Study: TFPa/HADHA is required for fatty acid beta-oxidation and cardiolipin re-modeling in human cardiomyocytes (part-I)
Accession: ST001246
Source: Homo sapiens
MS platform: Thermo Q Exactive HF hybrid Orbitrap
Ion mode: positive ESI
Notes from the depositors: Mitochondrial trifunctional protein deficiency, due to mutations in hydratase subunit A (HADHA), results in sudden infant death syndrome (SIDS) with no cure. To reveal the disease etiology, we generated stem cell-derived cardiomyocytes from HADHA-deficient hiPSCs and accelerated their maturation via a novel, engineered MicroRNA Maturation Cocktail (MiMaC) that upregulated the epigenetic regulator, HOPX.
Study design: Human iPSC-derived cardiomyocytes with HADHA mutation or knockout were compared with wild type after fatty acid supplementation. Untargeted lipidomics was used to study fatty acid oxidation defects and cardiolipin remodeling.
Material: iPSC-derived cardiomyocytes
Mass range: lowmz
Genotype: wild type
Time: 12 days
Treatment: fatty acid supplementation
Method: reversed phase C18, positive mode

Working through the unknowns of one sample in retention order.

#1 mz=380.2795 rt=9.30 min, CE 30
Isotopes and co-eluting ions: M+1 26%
85.1013 12 C6H13+
102.1278 100 C6H16N+
Identity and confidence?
Ion formula probably C22H38NO4+.

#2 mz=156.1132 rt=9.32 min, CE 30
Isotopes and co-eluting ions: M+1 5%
84.0808 15 C5H10N+ (C2H4N2O lost)
111.0916 100 C6H11N2+ (CH3NO lost)
112.0758 7 C6H10NO+ (CH4N2 lost)
156.1133 17 C7H14N3O+ precursor
Annotation?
C7H14N3O+; most likely C7H13N3O as [M+H]+. No structure assigned.

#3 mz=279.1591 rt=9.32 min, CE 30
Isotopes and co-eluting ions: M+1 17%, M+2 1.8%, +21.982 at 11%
149.0233 100 C8H5O3+
205.0859 2
Best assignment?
[M+H]+ of C16H22O4; a weak lead is Dibutyl phthalate, CCCCOC(=O)c1ccccc1C(=O)OCCCC or something close to it. Likely class: Benzene and substituted derivatives.
Candidates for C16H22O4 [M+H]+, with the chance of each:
- 0.44 Dibutyl phthalate, CCCCOC(=O)c1ccccc1C(=O)OCCCC
- 0.06 Diisobutyl phthalate, CC(C)COC(=O)c1ccccc1C(=O)OCC(C)C
- 0.05 Octyl hydrogen phthalate, CCCCCCCCOC(=O)c1ccccc1C(=O)O
- 0.45 not listed

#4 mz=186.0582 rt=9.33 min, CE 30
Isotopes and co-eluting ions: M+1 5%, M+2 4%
93.0573 1 C6H7N+•
106.0652 6 C7H8N+ (CH4O2S lost)
168.0479 2 C8H10NOS+ (H2O lost)
186.0581 100 C8H12NO2S+ precursor
Annotation?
Ion formula probably C8H12NO2S+. This spectrum alone may not be enough to confirm it.

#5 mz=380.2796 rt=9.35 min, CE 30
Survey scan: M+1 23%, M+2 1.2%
85.1012 14 C6H13+
102.1278 100 C6H16N+
214.7618 3
Annotation?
Ion formula probably C22H38NO4+.

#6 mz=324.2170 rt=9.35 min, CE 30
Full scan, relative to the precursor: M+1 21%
75.9967 5
80.9130 5
80.9481 8
120.8994 5
149.0234 100 C8H5O3+
205.0856 6
213.0826 52
249.7314 6
297.0750 5
What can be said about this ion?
Ion formula probably C18H30NO4+. A better scan would help confirm this.

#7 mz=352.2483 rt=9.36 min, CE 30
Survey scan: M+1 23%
74.0965 100 C4H12N+
80.9477 2
218.9722 2
218.9942 3
352.2476 3 C20H34NO4+ precursor
Annotation?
Ion formula probably C20H34NO4+. A better scan would help confirm this.

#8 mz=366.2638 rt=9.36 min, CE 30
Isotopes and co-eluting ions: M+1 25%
71.0856 7 C5H11+
88.1121 100 C5H14N+
Which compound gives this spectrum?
Ion formula probably C21H36NO4+.

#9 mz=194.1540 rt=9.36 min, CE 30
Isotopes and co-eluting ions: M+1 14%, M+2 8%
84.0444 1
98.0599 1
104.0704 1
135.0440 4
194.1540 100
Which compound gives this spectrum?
Ion formula probably C12H20NO+. This spectrum alone may not be enough to confirm it.

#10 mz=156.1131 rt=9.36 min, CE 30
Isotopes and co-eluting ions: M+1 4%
84.0808 14 C5H10N+ (C2H4N2O lost)
111.0916 100 C6H11N2+ (CH3NO lost)
112.0757 5 C6H10NO+ (CH4N2 lost)
156.1133 17 C7H14N3O+ precursor
What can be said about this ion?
C7H14N3O+; most likely C7H13N3O as [M+H]+. No structure assigned.

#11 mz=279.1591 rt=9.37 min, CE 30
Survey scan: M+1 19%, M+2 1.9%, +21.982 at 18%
149.0233 100 C8H5O3+
205.0859 2
Which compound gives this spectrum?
[M+H]+ of C16H22O4; a weak lead is Dibutyl phthalate, CCCCOC(=O)c1ccccc1C(=O)OCCCC or something close to it.
Candidates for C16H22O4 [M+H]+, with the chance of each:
- 0.44 Dibutyl phthalate, CCCCOC(=O)c1ccccc1C(=O)OCCCC
- 0.06 Diisobutyl phthalate, CC(C)COC(=O)c1ccccc1C(=O)OCC(C)C
- 0.05 Octyl hydrogen phthalate, CCCCCCCCOC(=O)c1ccccc1C(=O)O
- 0.45 not listed

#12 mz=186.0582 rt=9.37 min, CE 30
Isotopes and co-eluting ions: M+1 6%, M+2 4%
93.0572 1 C6H7N+•
106.0651 6 C7H8N+ (CH4O2S lost)
168.0475 2 C8H10NOS+ (H2O lost)
186.0581 100 C8H12NO2S+ precursor
What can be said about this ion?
Ion formula probably C8H12NO2S+. This spectrum alone may not be enough to confirm it.

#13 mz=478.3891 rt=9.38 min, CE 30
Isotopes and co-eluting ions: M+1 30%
71.0854 3
88.1121 100 C5H14N+
Annotation?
Ion formula probably C29H52NO4+.

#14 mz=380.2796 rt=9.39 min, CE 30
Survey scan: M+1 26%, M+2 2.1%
85.1012 13 C6H13+
102.1278 100 C6H16N+
Which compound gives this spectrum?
Ion formula probably C22H38NO4+.

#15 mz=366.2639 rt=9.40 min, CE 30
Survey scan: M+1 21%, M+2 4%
71.0857 6 C5H11+
88.1121 100 C5H14N+
Identity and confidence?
Ion formula probably C21H36NO4+.

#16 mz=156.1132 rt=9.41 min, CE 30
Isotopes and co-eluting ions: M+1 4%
84.0808 14 C5H10N+ (C2H4N2O lost)
111.0916 100 C6H11N2+ (CH3NO lost)
112.0757 7 C6H10NO+ (CH4N2 lost)
156.1132 18 C7H14N3O+ precursor
What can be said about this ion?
C7H14N3O+; most likely C7H13N3O as [M+H]+. No structure assigned.
